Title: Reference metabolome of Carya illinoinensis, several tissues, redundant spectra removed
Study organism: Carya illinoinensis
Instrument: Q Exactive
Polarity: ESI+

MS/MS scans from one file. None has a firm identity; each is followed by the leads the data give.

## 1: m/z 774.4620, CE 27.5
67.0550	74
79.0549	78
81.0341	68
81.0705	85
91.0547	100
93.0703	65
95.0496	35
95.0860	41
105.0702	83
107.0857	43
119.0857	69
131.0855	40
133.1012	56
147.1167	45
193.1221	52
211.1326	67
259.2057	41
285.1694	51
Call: C39H68NO14+; most likely C39H64O14 as [M+NH4]+. No structure assigned. Estimated probability 0.81.
Peak assignments: 67.0550 = C5H7+ | 79.0549 = C6H7+ | 81.0341 = C5H5O+ | 81.0705 = C6H9+ | 91.0547 = C7H7+ | 93.0703 = C7H9+ | 95.0496 = C6H7O+ | 95.0860 = C7H11+ | 105.0702 = C8H9+ | 107.0857 = C8H11+ | 119.0857 = C9H11+ | 131.0855 = C10H11+ | 133.1012 = C10H13+ | 147.1167 = C11H15+ | 193.1221 = C12H17O2+ | 211.1326 = C12H19O3+ | 259.2057 = C18H27O+ | 285.1694 = C15H25O5+

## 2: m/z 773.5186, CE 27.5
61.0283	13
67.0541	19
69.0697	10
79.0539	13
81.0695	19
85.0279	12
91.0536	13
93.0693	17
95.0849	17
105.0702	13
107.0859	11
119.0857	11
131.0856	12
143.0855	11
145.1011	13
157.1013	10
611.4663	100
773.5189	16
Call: Precursor loses C6H10O5 to 611.4663. By mass alone: 157.1013 C12H13+, 145.1011 C11H13+, 143.0855 C11H11+, 131.0856 C10H11+, 119.0857 C9H11+, 107.0859 C8H11+, 105.0702 C8H9+, 79.0539 C6H7+, 69.0697 C5H9+, 67.0541 C5H7+, 61.0283 C2H5O2+.

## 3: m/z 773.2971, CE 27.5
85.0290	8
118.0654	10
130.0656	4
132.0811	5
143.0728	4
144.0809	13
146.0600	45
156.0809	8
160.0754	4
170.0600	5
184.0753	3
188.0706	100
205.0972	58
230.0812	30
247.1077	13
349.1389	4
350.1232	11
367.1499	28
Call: By mass alone: 156.0809 C11H10N+, 144.0809 C10H10N+, 118.0654 C8H8N+.

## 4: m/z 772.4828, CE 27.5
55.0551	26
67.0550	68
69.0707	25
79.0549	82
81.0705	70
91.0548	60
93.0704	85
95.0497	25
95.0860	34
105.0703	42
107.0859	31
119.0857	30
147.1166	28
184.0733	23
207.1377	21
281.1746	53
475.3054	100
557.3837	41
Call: By mass alone: 147.1166 C11H15+, 119.0857 C9H11+, 107.0859 C8H11+, 105.0703 C8H9+, 95.0860 C7H11+, 95.0497 C6H7O+, 93.0704 C7H9+, 91.0548 C7H7+. Commonly read as 91.0548 (benzyl or tropylium), though other structures fit.

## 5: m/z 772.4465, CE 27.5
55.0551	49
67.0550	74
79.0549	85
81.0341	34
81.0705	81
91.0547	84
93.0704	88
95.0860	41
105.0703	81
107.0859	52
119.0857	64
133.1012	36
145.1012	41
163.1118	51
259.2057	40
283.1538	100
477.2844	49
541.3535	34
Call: C39H66NO14+; most likely C39H62O14 as [M+NH4]+. No structure assigned. Estimated probability 0.80.
Peak assignments: 55.0551 = C4H7+ | 67.0550 = C5H7+ | 79.0549 = C6H7+ | 81.0341 = C5H5O+ | 81.0705 = C6H9+ | 91.0547 = C7H7+ | 93.0704 = C7H9+ | 95.0860 = C7H11+ | 105.0703 = C8H9+ | 107.0859 = C8H11+ | 119.0857 = C9H11+ | 133.1012 = C10H13+ | 145.1012 = C11H13+ | 163.1118 = C11H15O+ | 259.2057 = C18H27O+ | 283.1538 = C15H23O5+ | 477.2844 = C27H41O7+

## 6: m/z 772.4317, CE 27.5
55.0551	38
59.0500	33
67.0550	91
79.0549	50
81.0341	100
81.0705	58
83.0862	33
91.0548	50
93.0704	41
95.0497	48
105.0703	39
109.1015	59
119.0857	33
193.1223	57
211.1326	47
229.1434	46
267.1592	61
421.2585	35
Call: By mass alone: 119.0857 C9H11+, 109.1015 C8H13+, 105.0703 C8H9+, 95.0497 C6H7O+, 93.0704 C7H9+, 91.0548 C7H7+. Commonly read as 91.0548 (benzyl or tropylium), though other structures fit.

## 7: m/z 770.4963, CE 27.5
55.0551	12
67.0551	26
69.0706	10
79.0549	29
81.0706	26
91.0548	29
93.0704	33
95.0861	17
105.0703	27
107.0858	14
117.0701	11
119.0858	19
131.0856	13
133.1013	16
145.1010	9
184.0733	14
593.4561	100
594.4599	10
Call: Tentative composition C41H73NO10P+. Estimated probability 0.68.
Peak assignments: 55.0551 = C4H7+ | 67.0551 = C5H7+ | 69.0706 = C5H9+ | 79.0549 = C6H7+ | 81.0706 = C6H9+ | 91.0548 = C7H7+ | 93.0704 = C7H9+ | 95.0861 = C7H11+ | 105.0703 = C8H9+ | 107.0858 = C8H11+ | 117.0701 = C9H9+ | 119.0858 = C9H11+ | 131.0856 = C10H11+ | 133.1013 = C10H13+ | 145.1010 = C11H13+ | 184.0733 = C5H15NO4P+

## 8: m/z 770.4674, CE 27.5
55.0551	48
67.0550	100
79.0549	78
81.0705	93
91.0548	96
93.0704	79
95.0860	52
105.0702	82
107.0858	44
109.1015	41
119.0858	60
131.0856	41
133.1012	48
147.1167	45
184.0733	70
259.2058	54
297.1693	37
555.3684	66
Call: By mass alone: 147.1167 C11H15+, 133.1012 C10H13+, 131.0856 C10H11+, 119.0858 C9H11+, 109.1015 C8H13+, 107.0858 C8H11+, 105.0702 C8H9+, 95.0860 C7H11+, 93.0704 C7H9+, 91.0548 C7H7+. Commonly read as 91.0548 (benzyl or tropylium), though other structures fit.

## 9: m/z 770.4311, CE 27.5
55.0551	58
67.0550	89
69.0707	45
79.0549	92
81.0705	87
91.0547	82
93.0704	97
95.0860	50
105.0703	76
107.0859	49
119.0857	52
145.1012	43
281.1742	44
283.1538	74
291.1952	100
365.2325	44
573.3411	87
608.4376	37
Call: C39H64NO14+; most likely C39H60O14 as [M+NH4]+. No structure assigned. Estimated probability 0.74.
Peak assignments: 55.0551 = C4H7+ | 67.0550 = C5H7+ | 69.0707 = C5H9+ | 79.0549 = C6H7+ | 81.0705 = C6H9+ | 91.0547 = C7H7+ | 93.0704 = C7H9+ | 95.0860 = C7H11+ | 105.0703 = C8H9+ | 107.0859 = C8H11+ | 119.0857 = C9H11+ | 145.1012 = C11H13+ | 281.1742 = C16H25O4+ | 283.1538 = C15H23O5+ | 291.1952 = C18H27O3+ | 365.2325 = C21H33O5+

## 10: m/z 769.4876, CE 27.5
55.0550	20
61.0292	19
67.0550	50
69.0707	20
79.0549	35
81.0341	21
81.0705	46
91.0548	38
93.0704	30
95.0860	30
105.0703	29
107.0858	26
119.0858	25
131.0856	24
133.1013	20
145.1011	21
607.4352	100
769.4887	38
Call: Precursor loses C6H10O5 to 607.4352. By mass alone: 145.1011 C11H13+, 133.1013 C10H13+, 131.0856 C10H11+, 119.0858 C9H11+, 107.0858 C8H11+, 105.0703 C8H9+, 95.0860 C7H11+, 93.0704 C7H9+, 91.0548 C7H7+. Commonly read as 91.0548 (benzyl or tropylium), though other structures fit.

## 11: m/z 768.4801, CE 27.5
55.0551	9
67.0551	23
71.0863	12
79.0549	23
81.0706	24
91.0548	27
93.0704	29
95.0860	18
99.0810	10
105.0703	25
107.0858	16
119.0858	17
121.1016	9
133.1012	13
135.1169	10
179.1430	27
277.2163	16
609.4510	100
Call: Tentative composition C41H71NO10P+. Estimated probability 0.53.
Peak assignments: 55.0551 = C4H7+ | 67.0551 = C5H7+ | 71.0863 = C5H11+ | 79.0549 = C6H7+ | 81.0706 = C6H9+ | 91.0548 = C7H7+ | 93.0704 = C7H9+ | 95.0860 = C7H11+ | 99.0810 = C6H11O+ | 105.0703 = C8H9+ | 107.0858 = C8H11+ | 119.0858 = C9H11+ | 121.1016 = C9H13+ | 133.1012 = C10H13+ | 135.1169 = C10H15+ | 179.1430 = C12H19O+ | 277.2163 = C18H29O2+

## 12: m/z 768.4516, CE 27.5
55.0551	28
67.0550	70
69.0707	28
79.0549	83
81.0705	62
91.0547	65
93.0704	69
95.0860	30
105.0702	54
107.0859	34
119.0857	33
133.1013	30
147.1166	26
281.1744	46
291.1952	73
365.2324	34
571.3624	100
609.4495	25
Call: C40H66NO13+; most likely C40H62O13 as [M+NH4]+. No structure assigned. Estimated probability 0.77.
Peak assignments: 55.0551 = C4H7+ | 67.0550 = C5H7+ | 69.0707 = C5H9+ | 79.0549 = C6H7+ | 81.0705 = C6H9+ | 91.0547 = C7H7+ | 93.0704 = C7H9+ | 95.0860 = C7H11+ | 105.0702 = C8H9+ | 107.0859 = C8H11+ | 119.0857 = C9H11+ | 133.1013 = C10H13+ | 147.1166 = C11H15+ | 281.1744 = C16H25O4+ | 291.1952 = C18H27O3+ | 365.2324 = C21H33O5+ | 571.3624 = C34H51O7+

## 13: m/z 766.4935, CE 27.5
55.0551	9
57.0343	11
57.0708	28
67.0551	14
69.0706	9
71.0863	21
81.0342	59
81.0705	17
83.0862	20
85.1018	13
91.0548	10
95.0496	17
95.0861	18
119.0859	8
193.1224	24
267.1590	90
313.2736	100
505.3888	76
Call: Tentative composition C38H72NO14+. Estimated probability 0.68.
Peak assignments: 55.0551 = C4H7+ | 57.0343 = C3H5O+ | 57.0708 = C4H9+ | 67.0551 = C5H7+ | 69.0706 = C5H9+ | 71.0863 = C5H11+ | 81.0342 = C5H5O+ | 81.0705 = C6H9+ | 83.0862 = C6H11+ | 85.1018 = C6H13+ | 91.0548 = C7H7+ | 95.0496 = C6H7O+ | 95.0861 = C7H11+ | 119.0859 = C9H11+ | 193.1224 = C12H17O2+ | 267.1590 = C15H23O4+ | 313.2736 = C19H37O3+

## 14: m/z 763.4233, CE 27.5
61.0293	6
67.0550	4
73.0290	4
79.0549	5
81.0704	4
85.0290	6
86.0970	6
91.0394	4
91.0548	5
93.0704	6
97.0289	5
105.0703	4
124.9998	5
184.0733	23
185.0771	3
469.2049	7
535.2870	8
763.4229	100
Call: By mass alone: 105.0703 C8H9+, 97.0289 C5H5O2+, 93.0704 C7H9+, 91.0548 C7H7+, 91.0394 C3H7O3+, 86.0970 C5H12N+, 85.0290 C4H5O2+, 81.0704 C6H9+. Commonly read as 91.0548 (benzyl or tropylium), though other structures fit.

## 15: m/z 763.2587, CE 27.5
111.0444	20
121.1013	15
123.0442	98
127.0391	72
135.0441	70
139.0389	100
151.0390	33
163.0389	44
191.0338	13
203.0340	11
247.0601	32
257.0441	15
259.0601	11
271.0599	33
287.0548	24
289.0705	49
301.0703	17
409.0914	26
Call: By mass alone: 139.0389 C7H7O3+, 127.0391 C6H7O3+, 123.0442 C7H7O2+, 121.1013 C9H13+, 111.0444 C6H7O2+.

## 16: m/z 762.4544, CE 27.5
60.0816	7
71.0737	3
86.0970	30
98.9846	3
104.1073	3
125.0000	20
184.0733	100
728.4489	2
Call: Tentative composition C38H69NO12P+. Class: Glycerophospholipids. Estimated probability 0.83.
Peak assignments: 60.0816 = C3H10N+ | 86.0970 = C5H12N+ | 125.0000 = C2H6O4P+ | 184.0733 = C5H15NO4P+

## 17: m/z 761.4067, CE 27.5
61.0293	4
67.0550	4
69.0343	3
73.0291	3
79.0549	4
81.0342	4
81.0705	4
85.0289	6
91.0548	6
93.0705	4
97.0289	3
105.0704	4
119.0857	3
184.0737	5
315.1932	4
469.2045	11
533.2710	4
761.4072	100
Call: By mass alone: 119.0857 C9H11+, 105.0704 C8H9+, 97.0289 C5H5O2+, 85.0289 C4H5O2+.

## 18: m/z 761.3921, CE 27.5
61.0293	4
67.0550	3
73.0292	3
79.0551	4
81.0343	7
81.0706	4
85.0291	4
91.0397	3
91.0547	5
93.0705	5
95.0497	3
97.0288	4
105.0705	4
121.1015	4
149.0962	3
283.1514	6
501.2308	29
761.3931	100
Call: C35H62NaO16+; most likely C35H62O16 as [M+Na]+. No structure assigned. Estimated probability 0.75.
Peak assignments: 61.0293 = C2H5O2+ | 67.0550 = C5H7+ | 73.0292 = C3H5O2+ | 79.0551 = C6H7+ | 81.0343 = C5H5O+ | 81.0706 = C6H9+ | 85.0291 = C4H5O2+ | 91.0397 = C3H7O3+ | 91.0547 = C7H7+ | 93.0705 = C7H9+ | 95.0497 = C6H7O+ | 97.0288 = C5H5O2+ | 105.0705 = C8H9+ | 121.1015 = C9H13+ | 149.0962 = C10H13O+ | 283.1514 = C13H24NaO5+ | 501.2308 = C22H38NaO11+ | 761.3931 = C35H62NaO16+ (precursor)

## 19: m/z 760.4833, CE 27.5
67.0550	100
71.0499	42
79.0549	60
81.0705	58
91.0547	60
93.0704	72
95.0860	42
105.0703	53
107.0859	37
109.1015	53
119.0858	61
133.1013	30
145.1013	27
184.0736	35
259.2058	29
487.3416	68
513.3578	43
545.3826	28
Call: By mass alone: 145.1013 C11H13+, 133.1013 C10H13+, 119.0858 C9H11+, 109.1015 C8H13+, 107.0859 C8H11+, 105.0703 C8H9+, 95.0860 C7H11+, 93.0704 C7H9+, 91.0547 C7H7+. Commonly read as 91.0547 (benzyl or tropylium), though other structures fit.

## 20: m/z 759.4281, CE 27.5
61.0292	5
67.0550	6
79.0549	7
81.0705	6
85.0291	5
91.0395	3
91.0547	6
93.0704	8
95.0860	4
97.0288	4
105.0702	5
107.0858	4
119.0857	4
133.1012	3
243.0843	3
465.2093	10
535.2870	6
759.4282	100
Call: C40H64NaO12+; most likely C40H64O12 as [M+Na]+. No structure assigned. Estimated probability 0.75.
Peak assignments: 61.0292 = C2H5O2+ | 67.0550 = C5H7+ | 79.0549 = C6H7+ | 81.0705 = C6H9+ | 85.0291 = C4H5O2+ | 91.0395 = C3H7O3+ | 91.0547 = C7H7+ | 93.0704 = C7H9+ | 95.0860 = C7H11+ | 97.0288 = C5H5O2+ | 105.0702 = C8H9+ | 107.0858 = C8H11+ | 119.0857 = C9H11+ | 133.1012 = C10H13+ | 243.0843 = C9H16NaO6+ | 465.2093 = C22H34NaO9+ | 535.2870 = C27H44NaO9+ | 759.4282 = C40H64NaO12+ (precursor)
Possible structures for C40H64O12 [M+Na]+ (probability): Nonactin, CC1CC2CCC(O2)C(C)C(=O)OC(C)CC2CCC(O2)C(C)C(=O)OC(C)CC2CCC(O2)C(C)C(=O)OC(C)CC2CCC(O2)C(C)C(=O)O1: 0.10 | not listed: 0.90

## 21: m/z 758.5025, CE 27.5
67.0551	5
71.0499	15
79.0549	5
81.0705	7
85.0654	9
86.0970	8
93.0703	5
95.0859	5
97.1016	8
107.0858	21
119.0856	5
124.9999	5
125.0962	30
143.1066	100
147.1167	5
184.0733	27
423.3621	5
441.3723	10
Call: By mass alone: 143.1066 C8H15O2+, 125.0962 C8H13O+, 107.0858 C8H11+, 97.1016 C7H13+, 95.0859 C7H11+.

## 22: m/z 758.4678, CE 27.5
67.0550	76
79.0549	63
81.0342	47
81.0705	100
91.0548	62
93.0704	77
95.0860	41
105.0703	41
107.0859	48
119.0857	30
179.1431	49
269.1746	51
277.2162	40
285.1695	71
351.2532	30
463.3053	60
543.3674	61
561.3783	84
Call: Tentative composition C39H68NO13+. Estimated probability 0.59.
Peak assignments: 67.0550 = C5H7+ | 79.0549 = C6H7+ | 81.0342 = C5H5O+ | 81.0705 = C6H9+ | 91.0548 = C7H7+ | 93.0704 = C7H9+ | 95.0860 = C7H11+ | 105.0703 = C8H9+ | 107.0859 = C8H11+ | 119.0857 = C9H11+ | 179.1431 = C12H19O+ | 269.1746 = C15H25O4+ | 277.2162 = C18H29O2+ | 285.1695 = C15H25O5+ | 351.2532 = C21H35O4+ | 463.3053 = C27H43O6+ | 561.3783 = C33H53O7+

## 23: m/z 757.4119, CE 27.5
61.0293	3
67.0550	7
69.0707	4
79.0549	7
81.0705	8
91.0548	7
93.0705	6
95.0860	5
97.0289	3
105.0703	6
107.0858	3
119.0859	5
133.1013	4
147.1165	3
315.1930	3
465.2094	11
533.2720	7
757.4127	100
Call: By mass alone: 147.1165 C11H15+, 133.1013 C10H13+, 119.0859 C9H11+, 107.0858 C8H11+, 105.0703 C8H9+, 97.0289 C5H5O2+, 95.0860 C7H11+, 91.0548 C7H7+. Commonly read as 91.0548 (benzyl or tropylium), though other structures fit.

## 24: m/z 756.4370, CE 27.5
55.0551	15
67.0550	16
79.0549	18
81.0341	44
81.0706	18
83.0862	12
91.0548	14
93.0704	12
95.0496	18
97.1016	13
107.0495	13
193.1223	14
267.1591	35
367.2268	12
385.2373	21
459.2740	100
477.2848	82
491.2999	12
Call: By mass alone: 107.0495 C7H7O+, 97.1016 C7H13+, 95.0496 C6H7O+, 93.0704 C7H9+.

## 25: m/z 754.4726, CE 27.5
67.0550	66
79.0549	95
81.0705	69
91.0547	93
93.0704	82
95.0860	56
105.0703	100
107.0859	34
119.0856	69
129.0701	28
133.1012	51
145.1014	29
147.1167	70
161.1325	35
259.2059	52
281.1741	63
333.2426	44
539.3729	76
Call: By mass alone: 161.1325 C12H17+, 147.1167 C11H15+, 145.1014 C11H13+, 133.1012 C10H13+, 129.0701 C10H9+, 119.0856 C9H11+, 107.0859 C8H11+, 105.0703 C8H9+, 95.0860 C7H11+, 93.0704 C7H9+, 91.0547 C7H7+. Commonly read as 91.0547 (benzyl or tropylium), though other structures fit.
